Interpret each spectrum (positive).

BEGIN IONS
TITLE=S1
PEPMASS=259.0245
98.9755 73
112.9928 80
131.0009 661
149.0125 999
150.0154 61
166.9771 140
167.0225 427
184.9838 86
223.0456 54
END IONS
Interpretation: Likely metal adduct ion. Retention time: 5.9 min.

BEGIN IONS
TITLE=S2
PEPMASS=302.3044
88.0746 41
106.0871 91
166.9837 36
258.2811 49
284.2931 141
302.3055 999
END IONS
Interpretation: C18H40NO2+; most likely C18H39NO2 as [M+H]+. No structure assigned. Retention time: 6.4 min.
Peak assignments: 302.3055 C18H40NO2+ precursor; 284.2931 C18H38NO+; 106.0871 C4H12NO2+
Chance of each structure for C18H39NO2 [M+H]+: 0.37 2,2'-(Tetradecylimino)diethanol, CCCCCCCCCCCCCCN(CCO)CCO; 0.63 other

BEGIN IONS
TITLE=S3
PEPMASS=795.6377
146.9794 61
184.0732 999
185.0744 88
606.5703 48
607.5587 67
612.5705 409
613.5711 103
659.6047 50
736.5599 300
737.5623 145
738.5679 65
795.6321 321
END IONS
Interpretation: Ion formula probably C44H89N2NaO6P+. Retention time: 9.2 min.
Peak assignments: 795.6321 C44H89N2NaO6P+ precursor; 736.5599 C41H80NNaO6P+

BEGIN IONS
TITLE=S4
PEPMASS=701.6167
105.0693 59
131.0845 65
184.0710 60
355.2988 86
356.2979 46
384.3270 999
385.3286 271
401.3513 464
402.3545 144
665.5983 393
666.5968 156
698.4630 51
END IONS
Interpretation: Ion formula probably C44H81N2O4+. Class: Fatty Acyls. Retention time: 9.6 min.
Peak assignments: 665.5983 C44H77N2O2+; 401.3513 C26H45N2O+; 384.3270 C26H42NO+; 355.2988 C25H39O+; 131.0845 C10H11+; 105.0693 C8H9+
Chance of each structure for C44H80N2O4 [M+H]+: 0.28 CCCCCCC(O)CCCCCCCCCCC(=O)NCc1cccc(CNC(=O)CCCCCCCCCCC(O)CCCCCC)c1; 0.17 CCCCCCC(O)CCCCCCCCCCC(=O)NCc1ccc(CNC(=O)CCCCCCCCCCC(O)CCCCCC)cc1; 0.03 CCCCCCCC(O)CCCCCCCCCC(=O)NCc1cccc(CNC(=O)CCCCCCCCCC(O)CCCCCCC)c1; 0.52 other

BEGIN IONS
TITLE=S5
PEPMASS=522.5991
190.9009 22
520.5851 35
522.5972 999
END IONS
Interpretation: Ion formula C36H76N+; adduct and structure open. This scan alone may not settle the call. Retention time: 9.9 min.

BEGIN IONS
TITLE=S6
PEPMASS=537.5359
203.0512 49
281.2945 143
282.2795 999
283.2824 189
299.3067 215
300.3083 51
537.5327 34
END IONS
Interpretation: Tentatively N-[2-(hexadecanoylamino)ethyl]hexadecanamide, CCCCCCCCCCCCCCCC(=O)NCCNC(=O)CCCCCCCCCCCCCCC or a related isomer (C34H68N2O2, [M+H]+). Class: Fatty Acyls. Retention time: 10.9 min.
Peak assignments: 537.5327 C34H69N2O2+ precursor; 299.3067 C18H39N2O+; 282.2795 C18H36NO+; 281.2945 C18H37N2+
Chance of each structure for C34H68N2O2 [M+H]+: 0.68 N-[2-(hexadecanoylamino)ethyl]hexadecanamide, CCCCCCCCCCCCCCCC(=O)NCCNC(=O)CCCCCCCCCCCCCCC; 0.32 other

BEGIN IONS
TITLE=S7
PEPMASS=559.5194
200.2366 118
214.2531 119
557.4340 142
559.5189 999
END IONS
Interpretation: Ion formula C34H68N2NaO2+; adduct and structure open. Class: Fatty Acyls. Another ion of the same compound would help confirm this. Retention time: 11.0 min.
Peak assignments: 559.5189 C34H68N2NaO2+ precursor; 214.2531 C14H32N+; 200.2366 C13H30N+

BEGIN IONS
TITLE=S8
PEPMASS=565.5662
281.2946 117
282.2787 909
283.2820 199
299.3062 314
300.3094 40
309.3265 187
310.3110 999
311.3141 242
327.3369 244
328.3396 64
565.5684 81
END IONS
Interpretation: Tentatively N-[2-(hexadecanoylamino)ethyl]octadecanamide, CCCCCCCCCCCCCCCCCC(=O)NCCNC(=O)CCCCCCCCCCCCCCC or a related isomer (C36H72N2O2, [M+H]+). Class: Fatty Acyls. Retention time: 11.2 min.
Peak assignments: 565.5684 C36H73N2O2+ precursor; 327.3369 C20H43N2O+; 310.3110 C20H40NO+; 309.3265 C20H41N2+; 299.3062 C18H39N2O+; 282.2787 C18H36NO+; 281.2946 C18H37N2+
Chance of each structure for C36H72N2O2 [M+H]+: 0.43 N-[2-(hexadecanoylamino)ethyl]octadecanamide, CCCCCCCCCCCCCCCCCC(=O)NCCNC(=O)CCCCCCCCCCCCCCC; 0.57 other

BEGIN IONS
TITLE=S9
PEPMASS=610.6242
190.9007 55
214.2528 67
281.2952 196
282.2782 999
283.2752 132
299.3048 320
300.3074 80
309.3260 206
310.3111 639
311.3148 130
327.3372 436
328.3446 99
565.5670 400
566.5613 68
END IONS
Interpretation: Mass differences fit C2H7N to 565.5670. Candidate ion formulas, none certain: C38H80N3O2+ 0.77. Under C38H80N3O2+: assigned ions: 566.5613 C35H72N3O2+, 565.5670 C36H73N2O2+, 327.3372 C20H43N2O+, 310.3111 C20H40NO+, 309.3260 C20H41N2+, 299.3048 C18H39N2O+, 283.2752 C17H35N2O+, 282.2782 C18H36NO+, 281.2952 C18H37N2+, 214.2528 C14H32N+. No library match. Retention time: 11.2 min.

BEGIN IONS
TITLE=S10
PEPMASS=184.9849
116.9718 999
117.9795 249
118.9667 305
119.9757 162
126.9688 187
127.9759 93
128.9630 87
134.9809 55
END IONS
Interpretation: Likely inorganic or metal-containing ion. Retention time: 11.4 min.

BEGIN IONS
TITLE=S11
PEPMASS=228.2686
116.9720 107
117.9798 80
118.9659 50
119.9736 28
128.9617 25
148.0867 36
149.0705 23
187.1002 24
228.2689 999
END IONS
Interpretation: Likely inorganic or metal-containing ion. Retention time: 11.7 min.

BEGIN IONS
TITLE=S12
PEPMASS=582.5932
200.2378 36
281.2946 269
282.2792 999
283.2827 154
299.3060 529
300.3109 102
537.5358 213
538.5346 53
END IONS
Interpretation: [M+NH4]+ of C36H72N2O2; probably N-[2-(hexadecanoylamino)ethyl]octadecanamide, CCCCCCCCCCCCCCCCCC(=O)NCCNC(=O)CCCCCCCCCCCCCCC or a near isomer. Retention time: 12.0 min.
Peak assignments: 537.5358 C34H69N2O2+; 299.3060 C18H39N2O+; 282.2792 C18H36NO+; 281.2946 C18H37N2+
Chance of each structure for C36H72N2O2 [M+NH4]+: 0.71 N-[2-(hexadecanoylamino)ethyl]octadecanamide, CCCCCCCCCCCCCCCCCC(=O)NCCNC(=O)CCCCCCCCCCCCCCC; 0.29 other

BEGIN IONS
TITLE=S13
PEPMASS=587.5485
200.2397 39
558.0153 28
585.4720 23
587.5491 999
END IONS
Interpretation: Ion formula probably C36H72N2NaO2+. Another ion of the same compound would help confirm this. Retention time: 12.2 min.

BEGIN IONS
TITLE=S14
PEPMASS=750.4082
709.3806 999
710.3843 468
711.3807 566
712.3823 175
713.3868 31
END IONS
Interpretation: Candidate ion formulas, none certain: C39H60NO13+ 0.13. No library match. Retention time: 12.3 min.

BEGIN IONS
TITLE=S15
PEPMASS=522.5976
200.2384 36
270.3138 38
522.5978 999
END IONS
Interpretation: Ion formula C36H76N+; adduct and structure open. This scan alone may not settle the call. Retention time: 12.6 min.

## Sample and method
MS platform: maXis
This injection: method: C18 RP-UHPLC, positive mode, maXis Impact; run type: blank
Data set: GFOP - Food - Plate8 normalLQ
